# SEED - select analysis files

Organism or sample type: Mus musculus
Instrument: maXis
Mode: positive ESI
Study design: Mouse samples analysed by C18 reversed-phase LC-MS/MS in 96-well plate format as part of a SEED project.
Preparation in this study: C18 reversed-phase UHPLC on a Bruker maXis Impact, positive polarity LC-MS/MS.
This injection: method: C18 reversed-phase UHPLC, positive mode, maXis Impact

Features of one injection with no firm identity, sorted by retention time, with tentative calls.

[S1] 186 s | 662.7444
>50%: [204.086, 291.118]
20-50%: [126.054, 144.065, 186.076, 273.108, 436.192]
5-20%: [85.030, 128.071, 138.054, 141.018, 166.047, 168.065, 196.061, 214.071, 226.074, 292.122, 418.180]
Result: By mass alone: 168.065 C8H10NO3+, 144.065 C6H10NO3+.

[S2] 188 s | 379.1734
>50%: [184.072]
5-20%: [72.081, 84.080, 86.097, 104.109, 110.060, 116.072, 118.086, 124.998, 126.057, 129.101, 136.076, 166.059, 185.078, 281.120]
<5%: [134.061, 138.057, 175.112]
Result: By mass alone: 136.076 C8H10NO+, 118.086 C5H12NO2+, 110.060 C6H8NO+, 72.081 C4H10N+.

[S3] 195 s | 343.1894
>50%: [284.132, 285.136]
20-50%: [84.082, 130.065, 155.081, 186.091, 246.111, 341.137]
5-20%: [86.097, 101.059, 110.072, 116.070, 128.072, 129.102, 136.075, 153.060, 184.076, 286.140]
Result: By mass alone: 155.081 C7H11N2O2+, 130.065 C9H8N+, 129.102 C6H13N2O+, 116.070 C5H10NO2+, 86.097 C5H12N+.

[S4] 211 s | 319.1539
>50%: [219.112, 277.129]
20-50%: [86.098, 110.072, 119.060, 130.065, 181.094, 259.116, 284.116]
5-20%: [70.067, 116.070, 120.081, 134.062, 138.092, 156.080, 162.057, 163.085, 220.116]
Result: Neutral losses: H2O + NH3 to 284.116. By mass alone: 156.080 C11H10N+, 130.065 C9H8N+, 120.081 C8H10N+, 119.060 C7H7N2+, 116.070 C5H10NO2+.

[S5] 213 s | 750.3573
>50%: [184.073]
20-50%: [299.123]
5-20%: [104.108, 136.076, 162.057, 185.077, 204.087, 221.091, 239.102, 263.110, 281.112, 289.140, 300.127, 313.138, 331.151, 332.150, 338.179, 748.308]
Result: Ranked ion formulas (unconfirmed): C33H57N3O14P+ 0.10.

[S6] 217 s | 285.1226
>50%: [285.123 [precursor]]
20-50%: [146.058, 195.091 [C13H11N2+ (loss of C3H6O3)], 267.113 [C16H15N2O2+ (loss of H2O)]]
5-20%: [86.098, 118.066 [C8H8N+], 144.080 [C10H10N+], 168.079 [C9H12O3+•], 177.140, 182.086, 186.092 [C12H12NO+ (loss of C4H5NO2)], 188.070 [C11H10NO2+ (loss of C5H7NO)], 196.091, 206.086, 207.086, 221.107 [C15H13N2+ (loss of CH2O2 + H2O)], 223.089, 283.111]
Result: Ion C16H17N2O3+, likely [M+H]+ of C16H16N2O3; structure open. Confidence 0.80.

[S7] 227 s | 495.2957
>50%: [495.298 [precursor]]
20-50%: [466.270 [C27H36N3O4+ (loss of CH3N)], 493.281]
5-20%: [84.081 [C5H10N+], 112.112 [C7H14N+], 129.139 [C7H17N2+], 155.118 [C8H15N2O+], 225.089 [C13H11N3O+•], 229.202 [C11H25N4O+], 251.066, 265.086 [C17H13O3+], 266.092, 350.178 [C25H22N2+•], 421.215, 452.256 [C26H34N3O4+ (loss of C2H5N)], 467.276, 478.269 [C28H36N3O4+ (loss of NH3)], 479.277 [C28H37N3O4+•]]
Result: Best ion formula, uncertain: C28H39N4O4+. This scan alone may not settle the call. Confidence 0.74.

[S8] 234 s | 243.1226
>50%: [119.085 [C9H11+], 137.096 [C9H13O+]]
20-50%: [91.055 [C7H7+], 133.101 [C10H13+], 161.096 [C11H13O+ (loss of CH6O4)]]
5-20%: [105.070 [C8H9+], 117.069 [C9H9+], 120.089, 121.101 [C9H13+], 125.060 [C7H9O2+], 138.098, 147.080 [C10H11O+ (loss of C2H8O4)], 165.091 [C10H13O2+ (loss of C2H6O3)], 179.107 [C11H15O2+ (loss of CH2O2 + H2O)]]
<5%: [79.055 [C6H7+], 131.085 [C10H11+], 135.078, 163.112 [C11H15O+ (loss of CH4O4)]]
Result: Ion C12H19O5+, likely [M+H]+ of C12H18O5; structure open. Confidence 0.84.

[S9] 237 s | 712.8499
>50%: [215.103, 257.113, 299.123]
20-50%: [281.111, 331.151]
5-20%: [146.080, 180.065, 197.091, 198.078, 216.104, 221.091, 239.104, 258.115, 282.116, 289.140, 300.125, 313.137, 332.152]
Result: By mass alone: 146.080 C6H12NO3+.

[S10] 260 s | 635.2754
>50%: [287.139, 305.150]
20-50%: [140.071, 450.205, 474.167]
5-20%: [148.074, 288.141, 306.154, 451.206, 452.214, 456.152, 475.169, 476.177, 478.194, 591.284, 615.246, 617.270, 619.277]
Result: Neutral losses: CO2 to 591.284. By mass alone: 140.071 C7H10NO2+.

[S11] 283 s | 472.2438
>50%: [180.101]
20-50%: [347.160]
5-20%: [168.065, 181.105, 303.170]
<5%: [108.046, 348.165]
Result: By mass alone: 168.065 C8H10NO3+. Ranked ion formulas (unconfirmed): C25H34N3O6+ 0.33.

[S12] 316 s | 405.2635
>50%: [305.227 [C23H29+], 323.236 [C23H31O+ (loss of CH6O4)], 351.233 [C24H31O2+ (loss of 3 H2O)], 353.247, 369.242 [C24H33O3+ (loss of 2 H2O)]]
20-50%: [133.102, 145.101 [C11H13+], 157.101 [C12H13+], 159.118 [C12H15+], 185.133 [C14H17+], 197.132 [C15H17+], 209.131, 211.147 [C16H19+], 213.163 [C16H21+], 243.138 [C16H19O2+], 333.221 [C24H29O+ (loss of H8O4)], 352.235, 371.258]
Result: Ion C24H37O5+, likely [M+H]+ of C24H36O5; structure open. Class: Steroids and steroid derivatives. Confidence 0.79.
Possible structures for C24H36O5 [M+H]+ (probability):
7beta-hydroxy-3,12-dioxo-5beta-cholan-24-oate, CC(CCC(=O)O)C1CCC2C3C(O)CC4CC(=O)CCC4(C)C3CC(=O)C12C, p=0.12
3alpha,12alpha-Dihydroxy-6-oxo-5beta-chol-7-en-24-oic Acid, CC(CCC(=O)O)C1CCC2C3=CC(=O)C4CC(O)CCC4(C)C3CC(O)C21C, p=0.04
none of these, p=0.84

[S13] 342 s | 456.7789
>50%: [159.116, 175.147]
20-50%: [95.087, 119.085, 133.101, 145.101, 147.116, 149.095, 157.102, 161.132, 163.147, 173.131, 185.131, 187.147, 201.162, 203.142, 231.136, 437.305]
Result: By mass alone: 163.147 C12H19+, 161.132 C12H17+, 159.116 C12H15+, 157.102 C12H13+, 145.101 C11H13+, 133.101 C10H13+, 119.085 C9H11+.

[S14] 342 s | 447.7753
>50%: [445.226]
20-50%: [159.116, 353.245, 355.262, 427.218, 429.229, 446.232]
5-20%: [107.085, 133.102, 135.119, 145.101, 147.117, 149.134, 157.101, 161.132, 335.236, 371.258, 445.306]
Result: By mass alone: 161.132 C12H17+, 159.116 C12H15+, 157.101 C12H13+, 147.117 C11H15+, 145.101 C11H13+, 107.085 C8H11+.

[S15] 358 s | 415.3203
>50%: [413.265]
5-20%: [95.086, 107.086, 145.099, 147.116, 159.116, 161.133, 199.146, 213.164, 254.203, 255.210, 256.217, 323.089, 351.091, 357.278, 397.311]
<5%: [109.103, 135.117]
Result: Best ion formula, uncertain: C27H43O3+. The call may need more than this one scan. Much of the strong signal is not assigned to this ion.
